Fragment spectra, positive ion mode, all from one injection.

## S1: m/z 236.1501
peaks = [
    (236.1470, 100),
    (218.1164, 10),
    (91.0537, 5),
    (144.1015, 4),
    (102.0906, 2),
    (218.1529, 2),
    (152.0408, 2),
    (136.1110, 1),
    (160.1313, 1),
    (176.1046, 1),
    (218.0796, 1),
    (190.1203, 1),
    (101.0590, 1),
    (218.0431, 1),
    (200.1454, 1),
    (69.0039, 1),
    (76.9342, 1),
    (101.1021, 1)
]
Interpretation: Low-mass fragments fit 144.1015 C7H14NO2+, 102.0906 C5H12NO+, 101.0590 C5H9O2+. It comes off at 0.6 min.

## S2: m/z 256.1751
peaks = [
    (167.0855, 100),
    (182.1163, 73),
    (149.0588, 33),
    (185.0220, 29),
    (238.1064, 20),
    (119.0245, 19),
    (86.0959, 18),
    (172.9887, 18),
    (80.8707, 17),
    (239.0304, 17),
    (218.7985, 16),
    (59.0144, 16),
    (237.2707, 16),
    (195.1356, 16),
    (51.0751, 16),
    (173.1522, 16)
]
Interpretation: Tentative composition C10H26NO6+. Another ion of the same compound would help confirm this. It comes off at 2.3 min.

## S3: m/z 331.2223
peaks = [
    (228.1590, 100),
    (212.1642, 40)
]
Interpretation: Candidate ion formulas, none certain: C16H31N2O5+, score 0.77. If right, neutral C16H30N2O5, [M+H]+. Assuming C16H31N2O5+: peaks explained: 228.1590 C12H22NO3+, 212.1642 C12H22NO2+. It comes off at 3.1 min.

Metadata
Source given for the study: environmental samples
Acquired on: LTQ Orbitrap Elite
Method: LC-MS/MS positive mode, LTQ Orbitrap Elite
Setting: coastal air
Material: aerosol
Latitude and longitude as deposited: 32.58 N, 117.13 W
Site: Imperial Beach
Study: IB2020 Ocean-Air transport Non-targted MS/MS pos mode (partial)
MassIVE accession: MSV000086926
